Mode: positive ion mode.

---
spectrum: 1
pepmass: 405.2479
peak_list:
- [93.067, 8]
- [97.097, 7]
- [98.102, 7]
- [107.086, 8, "C8H11+"]
- [125.097, 37, "C8H13O+"]
- [155.151, 7]
- [159.115, 6]
- [171.100, 9, "C9H15O3+"]
- [181.051, 19]
- [189.117, 28]
- [193.091, 9]
- [194.107, 7]
- [195.113, 6]
- [209.079, 18, "C11H13O4+"]
- [217.145, 84]
- [218.153, 13]
- [227.129, 21, "C12H19O4+"]
- [231.182, 7]
- [245.138, 62, "C12H21O5+"]
- [246.141, 23]
- [249.057, 7]
- [317.174, 7, "C19H25O4+ loss of CH12O4"]
- [343.191, 9]
- [369.226, 44, "C20H33O6+ loss of 2 H2O"]
- [385.198, 9]
- [387.238, 100, "C20H35O7+ loss of H2O"]
- [388.240, 22]
- [403.171, 16]
Annotation: Best ion formula, uncertain: C20H37O8+. Eluted at 248 s.

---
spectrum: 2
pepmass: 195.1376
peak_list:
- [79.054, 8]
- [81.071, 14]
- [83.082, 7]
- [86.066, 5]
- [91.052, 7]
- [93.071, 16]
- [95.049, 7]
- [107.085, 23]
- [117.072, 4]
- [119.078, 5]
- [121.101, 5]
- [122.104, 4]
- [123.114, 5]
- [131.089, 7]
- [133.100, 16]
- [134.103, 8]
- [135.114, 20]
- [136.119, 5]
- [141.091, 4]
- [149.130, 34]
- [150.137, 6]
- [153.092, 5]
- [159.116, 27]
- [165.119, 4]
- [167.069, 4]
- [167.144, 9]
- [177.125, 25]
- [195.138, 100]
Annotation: Ion formula C12H19O2+; adduct and structure open. This scan alone may not settle the call. Eluted at 250 s.

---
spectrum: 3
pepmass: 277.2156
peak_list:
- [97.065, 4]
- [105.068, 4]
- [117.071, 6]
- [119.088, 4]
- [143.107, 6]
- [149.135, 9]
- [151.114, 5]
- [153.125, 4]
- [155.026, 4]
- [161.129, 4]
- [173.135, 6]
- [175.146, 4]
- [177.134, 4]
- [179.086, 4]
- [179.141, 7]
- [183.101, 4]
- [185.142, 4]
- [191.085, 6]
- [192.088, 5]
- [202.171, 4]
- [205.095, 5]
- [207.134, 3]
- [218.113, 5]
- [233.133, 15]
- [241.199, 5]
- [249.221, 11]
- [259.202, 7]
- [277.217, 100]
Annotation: Best ion formula, uncertain: C18H29O2+. Eluted at 250 s.

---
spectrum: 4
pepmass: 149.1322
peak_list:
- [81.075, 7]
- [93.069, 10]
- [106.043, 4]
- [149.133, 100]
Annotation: Ion formula C11H17+; adduct and structure open. Eluted at 251 s.

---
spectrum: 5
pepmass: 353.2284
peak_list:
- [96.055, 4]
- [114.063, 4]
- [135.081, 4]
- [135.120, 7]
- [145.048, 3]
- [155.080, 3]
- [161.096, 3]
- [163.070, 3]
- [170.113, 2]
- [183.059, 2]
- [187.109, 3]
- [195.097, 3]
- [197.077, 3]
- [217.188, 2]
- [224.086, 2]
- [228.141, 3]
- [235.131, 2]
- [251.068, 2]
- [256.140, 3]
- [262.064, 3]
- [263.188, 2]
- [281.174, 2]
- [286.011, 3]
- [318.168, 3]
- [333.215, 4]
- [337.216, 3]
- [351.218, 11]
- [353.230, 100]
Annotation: Best ion formula, uncertain: C20H33O5+. This scan alone may not settle the call. Eluted at 253 s.

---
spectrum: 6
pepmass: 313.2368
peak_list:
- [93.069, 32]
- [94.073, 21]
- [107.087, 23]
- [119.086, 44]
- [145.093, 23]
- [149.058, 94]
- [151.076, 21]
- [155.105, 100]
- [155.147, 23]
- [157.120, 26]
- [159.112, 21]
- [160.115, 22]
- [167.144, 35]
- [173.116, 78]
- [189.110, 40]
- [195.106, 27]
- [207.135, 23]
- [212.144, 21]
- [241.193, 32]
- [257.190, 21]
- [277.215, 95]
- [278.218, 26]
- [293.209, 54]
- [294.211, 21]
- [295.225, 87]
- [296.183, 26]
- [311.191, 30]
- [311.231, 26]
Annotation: Likely formula C18H32O4 ([M+H]+, ion C18H33O4+). Much of the strong signal is not assigned to this ion. Eluted at 253 s.

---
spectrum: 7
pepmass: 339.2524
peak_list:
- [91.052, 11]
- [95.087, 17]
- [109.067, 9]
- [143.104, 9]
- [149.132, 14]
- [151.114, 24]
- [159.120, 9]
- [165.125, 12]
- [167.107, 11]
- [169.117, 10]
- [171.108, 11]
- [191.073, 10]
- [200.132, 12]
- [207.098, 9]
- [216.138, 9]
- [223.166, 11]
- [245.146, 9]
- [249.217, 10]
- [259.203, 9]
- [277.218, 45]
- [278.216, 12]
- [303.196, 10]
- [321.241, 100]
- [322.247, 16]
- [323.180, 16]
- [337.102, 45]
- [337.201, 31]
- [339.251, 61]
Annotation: Ion formula C20H35O4+; adduct and structure open. Eluted at 253 s.

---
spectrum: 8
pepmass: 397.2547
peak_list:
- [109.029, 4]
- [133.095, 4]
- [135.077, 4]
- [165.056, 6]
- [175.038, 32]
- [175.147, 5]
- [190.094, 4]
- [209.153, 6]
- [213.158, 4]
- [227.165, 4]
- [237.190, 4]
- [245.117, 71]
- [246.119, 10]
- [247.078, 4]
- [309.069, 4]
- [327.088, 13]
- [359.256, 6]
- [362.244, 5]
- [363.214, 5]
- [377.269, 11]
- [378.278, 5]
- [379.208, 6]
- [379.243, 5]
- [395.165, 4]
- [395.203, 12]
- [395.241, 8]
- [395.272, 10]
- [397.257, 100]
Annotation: Best ion formula, uncertain: C20H38NaO6+. This ion alone may not settle the call. Eluted at 254 s.

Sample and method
Mass spectrometer: maXis
Study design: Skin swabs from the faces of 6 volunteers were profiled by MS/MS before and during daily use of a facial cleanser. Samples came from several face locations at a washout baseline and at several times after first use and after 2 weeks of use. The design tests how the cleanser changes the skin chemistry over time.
Sample metadata: run type: blank
Title: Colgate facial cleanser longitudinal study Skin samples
